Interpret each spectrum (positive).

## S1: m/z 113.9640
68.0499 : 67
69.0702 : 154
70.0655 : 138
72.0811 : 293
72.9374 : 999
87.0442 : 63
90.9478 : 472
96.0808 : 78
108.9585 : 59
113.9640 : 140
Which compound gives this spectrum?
Reads as iron adduct ion (FeC2H4NO+). Estimated probability 0.97. RT 96 s.

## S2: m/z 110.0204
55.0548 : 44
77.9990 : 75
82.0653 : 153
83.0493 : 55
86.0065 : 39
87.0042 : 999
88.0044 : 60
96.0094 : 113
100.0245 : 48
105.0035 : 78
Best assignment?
Reads as magnesium adduct ion (MgC2H4N3O+). Estimated probability 0.91. RT 118 s.

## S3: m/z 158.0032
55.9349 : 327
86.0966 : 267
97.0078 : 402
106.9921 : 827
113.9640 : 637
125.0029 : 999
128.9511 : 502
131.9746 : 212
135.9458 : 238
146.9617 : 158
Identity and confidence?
Reads as iron adduct ion (FeC5H10O2+). This scan alone may not settle the call. Estimated probability 0.93. RT 119 s.

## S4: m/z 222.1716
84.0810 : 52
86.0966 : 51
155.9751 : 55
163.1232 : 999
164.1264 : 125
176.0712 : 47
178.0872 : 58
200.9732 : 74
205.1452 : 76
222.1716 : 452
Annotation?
Likely formula C11H19N5 ([M+H]+, ion C11H20N5+). Estimated probability 0.81. RT 107 s.
Peak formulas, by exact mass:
- 84.0810 C5H10N+
- 86.0966 C5H12N+
- 163.1232 C10H15N2+ (loss of CH5N3)
- 205.1452 C11H17N4+ (loss of NH3)
- 222.1716 C11H20N5+ (precursor)

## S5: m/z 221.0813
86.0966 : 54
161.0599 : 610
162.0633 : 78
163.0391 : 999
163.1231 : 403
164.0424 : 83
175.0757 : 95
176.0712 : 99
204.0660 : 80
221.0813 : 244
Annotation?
[M+H]+ of C12H12O4; a weak lead is hispolon, CC(=O)C=C(O)C=Cc1ccc(O)c(O)c1 or something close to it. Estimated probability 0.60. RT 114 s.
Peak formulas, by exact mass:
- 161.0599 C10H9O2+ (loss of C2H4O2)
- 163.0391 C9H7O3+ (loss of C3H6O)
- 175.0757 C11H11O2+ (loss of CH2O2)
- 221.0813 C12H13O4+ (precursor)
Ranked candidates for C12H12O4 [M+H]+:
- hispolon, CC(=O)C=C(O)C=Cc1ccc(O)c(O)c1 35%
- other 65%

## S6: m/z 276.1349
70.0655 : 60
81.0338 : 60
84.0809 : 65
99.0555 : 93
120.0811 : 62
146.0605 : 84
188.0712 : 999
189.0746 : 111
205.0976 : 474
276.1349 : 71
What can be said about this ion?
Likely Alanyl-tryptophan, CC(N)C(=O)NC(Cc1c[nH]c2ccccc12)C(=O)O or a close isomer (C14H17N3O3, [M+H]+). Likely class: Carboxylic acids and derivatives. Estimated probability 0.72. RT 113 s.
Peak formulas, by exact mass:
- 70.0655 C4H8N+
- 81.0338 C5H5O+
- 84.0809 C5H10N+
- 99.0555 C4H7N2O+
- 120.0811 C8H10N+
- 146.0605 C9H8NO+
- 188.0712 C11H10NO2+ (loss of C3H8N2O)
- 205.0976 C11H13N2O2+ (loss of C3H5NO)
- 276.1349 C14H18N3O3+ (precursor)
Ranked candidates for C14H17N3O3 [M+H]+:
- Alanyl-tryptophan, CC(N)C(=O)NC(Cc1c[nH]c2ccccc12)C(=O)O 72%
- other 28%

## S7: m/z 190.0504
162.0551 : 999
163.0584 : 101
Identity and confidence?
Tentatively Kynurenic acid, O=C(O)c1cc(=O)c2ccccc2[nH]1 (C10H7NO3, [M+H]+). Likely class: Quinolines and derivatives. Estimated probability 0.52. RT 118 s.
Peak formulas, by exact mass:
- 162.0551 C9H8NO2+ (loss of CO)
Ranked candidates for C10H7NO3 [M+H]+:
- Kynurenic acid, O=C(O)c1cc(=O)c2ccccc2[nH]1 52%
- 8-hydroxy-2-quinolinecarboxylic acid, O=C(O)c1ccc2cccc(O)c2n1 5%
- other 43%

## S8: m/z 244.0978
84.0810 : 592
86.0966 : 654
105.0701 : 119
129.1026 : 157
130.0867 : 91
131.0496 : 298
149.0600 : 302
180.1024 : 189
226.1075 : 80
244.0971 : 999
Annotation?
Tentative composition C14H14NO3+. Possibly formed in the source. RT 114 s.

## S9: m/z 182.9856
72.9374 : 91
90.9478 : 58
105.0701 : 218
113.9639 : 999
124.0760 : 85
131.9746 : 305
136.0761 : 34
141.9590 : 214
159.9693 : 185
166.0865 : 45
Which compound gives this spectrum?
Reads as inorganic or metal-containing ion. Estimated probability 0.80. RT 94 s.

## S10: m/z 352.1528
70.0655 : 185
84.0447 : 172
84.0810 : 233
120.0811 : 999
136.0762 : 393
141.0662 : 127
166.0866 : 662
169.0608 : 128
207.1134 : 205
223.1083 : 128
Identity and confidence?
Likely Glu-Gly-Phe, NC(CCC(=O)O)C(=O)NCC(=O)NC(Cc1ccccc1)C(=O)O or a close isomer (C16H21N3O6, [M+H]+). Likely class: Polypeptides. Estimated probability 0.73. RT 99 s.
Peak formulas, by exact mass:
- 70.0655 C4H8N+
- 84.0447 C4H6NO+
- 84.0810 C5H10N+
- 120.0811 C8H10N+
- 136.0762 C8H10NO+
- 141.0662 C6H9N2O2+
- 166.0866 C9H12NO2+
- 169.0608 C7H9N2O3+
- 207.1134 C11H15N2O2+
- 223.1083 C11H15N2O3+
Ranked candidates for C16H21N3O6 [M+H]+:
- Glu-Gly-Phe, NC(CCC(=O)O)C(=O)NCC(=O)NC(Cc1ccccc1)C(=O)O 73%
- other 27%

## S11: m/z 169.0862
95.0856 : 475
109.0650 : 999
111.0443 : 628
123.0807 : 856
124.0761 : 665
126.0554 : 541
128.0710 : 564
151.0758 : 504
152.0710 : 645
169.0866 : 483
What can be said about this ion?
Precursor loses H2O to 151.0758, CH2O2 to 123.0807, C2H4O2 to 109.0650, C2H2O3 to 95.0856. Low-mass fragments fit 128.0710 C6H10NO2+, 126.0554 C6H8NO2+, 124.0761 C7H10NO+, 123.0807 C8H11O+, 111.0443 C6H7O2+, 109.0650 C7H9O+, 95.0856 C7H11+. RT 115 s.

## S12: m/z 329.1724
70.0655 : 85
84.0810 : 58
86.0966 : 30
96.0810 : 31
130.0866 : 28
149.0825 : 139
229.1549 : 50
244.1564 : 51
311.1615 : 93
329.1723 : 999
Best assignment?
Likely formula C16H20N6O2 ([M+H]+, ion C16H21N6O2+). Estimated probability 0.77. RT 86 s.
Peak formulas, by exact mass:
- 70.0655 C4H8N+
- 84.0810 C5H10N+
- 86.0966 C5H12N+
- 96.0810 C6H10N+
- 130.0866 C6H12NO2+
- 149.0825 C7H9N4+
- 244.1564 C13H18N5+ (loss of C3H3NO2)
- 311.1615 C16H19N6O+ (loss of H2O)
- 329.1723 C16H21N6O2+ (precursor)

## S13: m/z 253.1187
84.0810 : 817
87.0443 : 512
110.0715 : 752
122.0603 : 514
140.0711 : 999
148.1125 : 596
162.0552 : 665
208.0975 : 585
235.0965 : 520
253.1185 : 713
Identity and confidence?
Likely formula C12H16N2O4 ([M+H]+, ion C12H17N2O4+). Estimated probability 0.82. RT 119 s.
Peak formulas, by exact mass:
- 84.0810 C5H10N+
- 87.0443 C4H7O2+
- 122.0603 C7H8NO+
- 140.0711 C7H10NO2+
- 148.1125 C10H14N+
- 162.0552 C9H8NO2+ (loss of C3H9NO2)
- 208.0975 C11H14NO3+ (loss of CH3NO)
- 253.1185 C12H17N2O4+ (precursor)

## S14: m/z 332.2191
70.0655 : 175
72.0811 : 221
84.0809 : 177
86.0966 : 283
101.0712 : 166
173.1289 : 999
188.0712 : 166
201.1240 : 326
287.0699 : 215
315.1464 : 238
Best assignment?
Likely formula C15H29N3O5 ([M+H]+, ion C15H30N3O5+). This scan alone may not settle the call. Estimated probability 0.71. RT 119 s.
Peak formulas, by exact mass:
- 70.0655 C4H8N+
- 72.0811 C4H10N+
- 84.0809 C5H10N+
- 86.0966 C5H12N+
- 101.0712 C4H9N2O+
- 173.1289 C8H17N2O2+
- 201.1240 C9H17N2O3+

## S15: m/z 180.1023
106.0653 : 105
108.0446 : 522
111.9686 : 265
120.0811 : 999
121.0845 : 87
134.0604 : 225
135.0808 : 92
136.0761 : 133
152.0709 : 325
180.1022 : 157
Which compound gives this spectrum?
Likely Methyl l-phenylalaninate, COC(=O)C(N)Cc1ccccc1 or a close isomer (C10H13NO2, [M+H]+). Likely class: Carboxylic acids and derivatives. Estimated probability 0.84. RT 92 s.
Peak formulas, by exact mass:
- 106.0653 C7H8N+ (loss of C3H6O2)
- 108.0446 C6H6NO+ (loss of C4H8O)
- 120.0811 C8H10N+ (loss of C2H4O2)
- 134.0604 C8H8NO+ (loss of C2H6O)
- 135.0808 C9H11O+ (loss of CH3NO)
- 136.0761 C8H10NO+ (loss of C2H4O)
- 152.0709 C8H10NO2+ (loss of C2H4)
- 180.1022 C10H14NO2+ (precursor)
Ranked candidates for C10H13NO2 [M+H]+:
- Methyl l-phenylalaninate, COC(=O)C(N)Cc1ccccc1 45%
- other 55%

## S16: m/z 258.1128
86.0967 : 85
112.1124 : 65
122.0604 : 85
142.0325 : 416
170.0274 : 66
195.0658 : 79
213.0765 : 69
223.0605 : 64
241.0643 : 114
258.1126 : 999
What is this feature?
Tentative composition C15H16NO3+. This scan alone may not settle the call. RT 86 s.

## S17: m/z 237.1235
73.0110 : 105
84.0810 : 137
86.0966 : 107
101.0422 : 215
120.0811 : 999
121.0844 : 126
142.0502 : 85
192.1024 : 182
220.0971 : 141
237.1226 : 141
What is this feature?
Likely formula C12H16N2O3 ([M+H]+, ion C12H17N2O3+). Estimated probability 0.82. RT 85 s.
Peak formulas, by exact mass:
- 84.0810 C5H10N+
- 86.0966 C5H12N+
- 120.0811 C8H10N+
- 142.0502 C6H8NO3+ (loss of C6H9N)
- 192.1024 C11H14NO2+ (loss of CH3NO)
- 220.0971 C12H14NO3+ (loss of NH3)
- 237.1226 C12H17N2O3+ (precursor)

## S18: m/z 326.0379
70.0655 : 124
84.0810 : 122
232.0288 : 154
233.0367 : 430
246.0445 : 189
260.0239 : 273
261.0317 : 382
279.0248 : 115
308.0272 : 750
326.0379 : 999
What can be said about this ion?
[M+H]+ of C11H11N5O3S2, probably Urothion, CSc1c(C(O)CO)sc2nc3nc(N)[nH]c(=O)c3nc12. Likely class: Pteridines and derivatives. Estimated probability 0.76. RT 95 s.
Peak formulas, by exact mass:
- 70.0655 C4H8N+
- 232.0288 C9H6N5OS+ (loss of C2H6O2S)
- 233.0367 C9H7N5OS+•
- 246.0445 C10H8N5OS+ (loss of CH4O2S)
- 260.0239 C10H6N5O2S+ (loss of CH6OS)
- 261.0317 C10H7N5O2S+•
- 279.0248 C10H9N5OS2+•
- 308.0272 C11H10N5O2S2+ (loss of H2O)
- 326.0379 C11H12N5O3S2+ (precursor)
Ranked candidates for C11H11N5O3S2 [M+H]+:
- Urothion, CSc1c(C(O)CO)sc2nc3nc(N)[nH]c(=O)c3nc12 76%
- other 24%

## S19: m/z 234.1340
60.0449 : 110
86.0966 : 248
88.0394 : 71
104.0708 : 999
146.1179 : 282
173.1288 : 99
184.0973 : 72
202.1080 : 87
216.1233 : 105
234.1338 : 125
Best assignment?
Tentatively Methyl pantothenate, COC(=O)CCNC(=O)C(O)C(C)(C)CO (C10H19NO5, [M+H]+). Likely class: Carboxylic acids and derivatives. Estimated probability 0.61. RT 108 s.
Peak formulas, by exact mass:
- 60.0449 C2H6NO+
- 86.0966 C5H12N+
- 88.0394 C3H6NO2+
- 104.0708 C4H10NO2+
- 146.1179 C7H16NO2+ (loss of C3H4O3)
- 184.0973 C9H14NO3+ (loss of CH6O2)
- 202.1080 C9H16NO4+ (loss of CH4O)
- 216.1233 C10H18NO4+ (loss of H2O)
- 234.1338 C10H20NO5+ (precursor)
Ranked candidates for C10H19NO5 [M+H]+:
- Methyl pantothenate, COC(=O)CCNC(=O)C(O)C(C)(C)CO 61%
- other 39%

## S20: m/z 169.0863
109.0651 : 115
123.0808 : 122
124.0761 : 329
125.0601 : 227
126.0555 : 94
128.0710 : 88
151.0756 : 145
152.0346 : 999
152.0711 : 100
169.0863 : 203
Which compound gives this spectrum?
The ion is C9H13O3+. This scan alone may not settle the call. Some main peaks are unassigned, so the spectrum may be mixed. RT 85 s.

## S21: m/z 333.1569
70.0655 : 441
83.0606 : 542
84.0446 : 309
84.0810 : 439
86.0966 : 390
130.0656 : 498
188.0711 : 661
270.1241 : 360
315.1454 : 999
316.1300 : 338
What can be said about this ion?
[M+H]+ of C16H20N4O4; a weak lead is Glutaminyl-tryptophan, NC(=O)CCC(N)C(=O)NC(Cc1c[nH]c2ccccc12)C(=O)O or something close to it. Likely class: Carboxylic acids and derivatives. Estimated probability 0.58. RT 113 s.
Peak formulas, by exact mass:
- 70.0655 C4H8N+
- 83.0606 C4H7N2+
- 84.0446 C4H6NO+
- 84.0810 C5H10N+
- 86.0966 C5H12N+
- 130.0656 C9H8N+
- 188.0711 C11H10NO2+
- 270.1241 C15H16N3O2+ (loss of CH5NO2)
- 315.1454 C16H19N4O3+ (loss of H2O)
- 316.1300 C16H18N3O4+ (loss of NH3)
Ranked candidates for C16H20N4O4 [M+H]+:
- Glutaminyl-tryptophan, NC(=O)CCC(N)C(=O)NC(Cc1c[nH]c2ccccc12)C(=O)O 58%
- other 42%

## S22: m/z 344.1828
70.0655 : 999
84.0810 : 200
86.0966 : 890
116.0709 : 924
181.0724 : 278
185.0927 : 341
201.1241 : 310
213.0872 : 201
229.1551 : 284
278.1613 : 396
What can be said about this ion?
Likely formula C15H25N3O6 ([M+H]+, ion C15H26N3O6+). Likely class: Carboxylic acids and derivatives. Estimated probability 0.96. RT 94 s.
Peak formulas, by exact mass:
- 70.0655 C4H8N+
- 84.0810 C5H10N+
- 86.0966 C5H12N+
- 116.0709 C5H10NO2+
- 185.0927 C8H13N2O3+
- 201.1241 C9H17N2O3+
- 213.0872 C9H13N2O4+
- 229.1551 C11H21N2O3+
- 278.1613 C12H24NO6+ (loss of C3H2N2)
Ranked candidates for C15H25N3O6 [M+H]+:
- Asp-Leu-Pro, CC(C)CC(NC(=O)C(N)CC(=O)O)C(=O)N1CCCC1C(=O)O 8%
- Asp-Ile-Pro, CCC(C)C(NC(=O)C(N)CC(=O)O)C(=O)N1CCCC1C(=O)O 4%
- other 88%

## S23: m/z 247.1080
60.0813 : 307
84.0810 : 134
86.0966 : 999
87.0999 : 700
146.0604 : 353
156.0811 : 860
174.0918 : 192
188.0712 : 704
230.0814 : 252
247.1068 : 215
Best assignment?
Likely formula C13H14N2O3 ([M+H]+, ion C13H15N2O3+). Estimated probability 0.95. RT 105 s.
Peak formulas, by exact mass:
- 60.0813 C3H10N+
- 84.0810 C5H10N+
- 146.0604 C9H8NO+
- 156.0811 C11H10N+ (loss of C2H5NO3)
- 174.0918 C11H12NO+ (loss of C2H3NO2)
- 188.0712 C11H10NO2+ (loss of C2H5NO)
- 230.0814 C13H12NO3+ (loss of NH3)
- 247.1068 C13H15N2O3+ (precursor)
Ranked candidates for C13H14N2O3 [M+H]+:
- O=C(O)C1Cc2c([nH]c3ccccc23)C(CO)N1 21%
- other 79%

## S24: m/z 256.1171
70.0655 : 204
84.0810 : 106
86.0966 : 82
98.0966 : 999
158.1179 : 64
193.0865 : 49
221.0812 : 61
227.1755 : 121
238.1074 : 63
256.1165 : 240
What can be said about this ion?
Tentative composition C10H19NNaO5+. This scan alone may not settle the call. Estimated probability 0.77. RT 109 s.
Peak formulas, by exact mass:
- 70.0655 C4H8N+
- 84.0810 C5H10N+
- 86.0966 C5H12N+
- 98.0966 C6H12N+
- 158.1179 C8H16NO2+ (loss of C2H3NaO3)
- 256.1165 C10H19NNaO5+ (precursor)
Ranked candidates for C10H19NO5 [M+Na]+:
- Hopantenic acid, CC(C)(CO)C(O)C(=O)NCCCC(=O)O 10%
- other 90%

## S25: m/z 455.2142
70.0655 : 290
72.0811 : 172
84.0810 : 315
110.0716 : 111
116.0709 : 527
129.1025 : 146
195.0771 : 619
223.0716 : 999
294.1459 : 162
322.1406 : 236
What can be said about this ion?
Ranked ion formulas (unconfirmed): C20H31N4O8+, score 0.25. Low-mass fragments fit 129.1025 C6H13N2O+, 116.0709 C5H10NO2+, 110.0716 C5H8N3+, 84.0810 C5H10N+, 72.0811 C4H10N+, 70.0655 C4H8N+. Commonly read as 84.0810 (lysine or pipecolate immonium), 70.0655 (proline immonium), though other structures fit. RT 116 s.

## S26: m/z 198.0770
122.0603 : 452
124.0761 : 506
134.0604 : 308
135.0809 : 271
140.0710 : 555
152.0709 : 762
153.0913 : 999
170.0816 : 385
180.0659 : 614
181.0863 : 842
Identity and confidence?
Tentative composition C9H12NO4+. Estimated probability 0.88. RT 119 s.
Peak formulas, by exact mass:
- 122.0603 C7H8NO+ (loss of C2H4O3)
- 124.0761 C7H10NO+ (loss of C2H2O3)
- 134.0604 C8H8NO+ (loss of CH2O2 + H2O)
- 140.0710 C7H10NO2+ (loss of C2H2O2)
- 152.0709 C8H10NO2+ (loss of CH2O2)
- 170.0816 C8H12NO3+ (loss of CO)
- 180.0659 C9H10NO3+ (loss of H2O)

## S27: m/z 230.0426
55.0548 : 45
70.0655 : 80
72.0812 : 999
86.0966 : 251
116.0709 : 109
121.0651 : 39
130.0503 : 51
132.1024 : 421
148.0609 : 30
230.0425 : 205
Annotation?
Tentative composition C10H9NNaO4+. This ion alone may not settle the call. Some main peaks are unassigned, so the spectrum may be mixed. RT 118 s.

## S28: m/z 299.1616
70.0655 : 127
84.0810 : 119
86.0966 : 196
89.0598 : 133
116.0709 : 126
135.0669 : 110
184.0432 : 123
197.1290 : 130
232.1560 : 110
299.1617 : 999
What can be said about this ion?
Tentative composition C15H19N6O+. Estimated probability 0.63. RT 115 s.
Peak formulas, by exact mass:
- 70.0655 C4H8N+
- 84.0810 C5H10N+
- 86.0966 C5H12N+
- 135.0669 C6H7N4+
- 232.1560 C12H18N5+ (loss of C3HNO)
- 299.1617 C15H19N6O+ (precursor)
Ranked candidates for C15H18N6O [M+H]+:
- CC1CCN(C(=O)CC#N)CC1Nc1ncnc2[nH]ccc12 39%
- other 61%

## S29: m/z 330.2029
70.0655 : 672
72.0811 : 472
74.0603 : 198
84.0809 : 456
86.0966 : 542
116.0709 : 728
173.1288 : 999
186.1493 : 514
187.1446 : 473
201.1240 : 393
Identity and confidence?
Likely formula C15H27N3O5 ([M+H]+, ion C15H28N3O5+). This scan alone may not settle the call. Estimated probability 0.70. RT 116 s.
Peak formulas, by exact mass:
- 70.0655 C4H8N+
- 72.0811 C4H10N+
- 74.0603 C3H8NO+
- 84.0809 C5H10N+
- 86.0966 C5H12N+
- 116.0709 C5H10NO2+
- 173.1288 C8H17N2O2+
- 186.1493 C10H20NO2+
- 187.1446 C9H19N2O2+
- 201.1240 C9H17N2O3+
Ranked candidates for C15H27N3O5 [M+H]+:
- Thr-Ile-Pro, CCC(C)C(NC(=O)C(N)C(C)O)C(=O)N1CCCC1C(=O)O 11%
- Thr-Leu-Pro, CC(C)CC(NC(=O)C(N)C(C)O)C(=O)N1CCCC1C(=O)O 6%
- other 83%

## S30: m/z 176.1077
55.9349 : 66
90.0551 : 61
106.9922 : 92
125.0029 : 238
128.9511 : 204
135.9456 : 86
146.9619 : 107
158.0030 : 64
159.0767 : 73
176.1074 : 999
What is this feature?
Tentative composition C11H14NO+. Possibly formed in the source. RT 87 s.

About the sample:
Species: Homo sapiens
Acquired on: Q Exactive
Preparation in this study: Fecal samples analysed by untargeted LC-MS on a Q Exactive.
Material: feces
Clinical group: inflammatory bowel disease
Project: IBD Stool Samples Metabolomics
Keywords: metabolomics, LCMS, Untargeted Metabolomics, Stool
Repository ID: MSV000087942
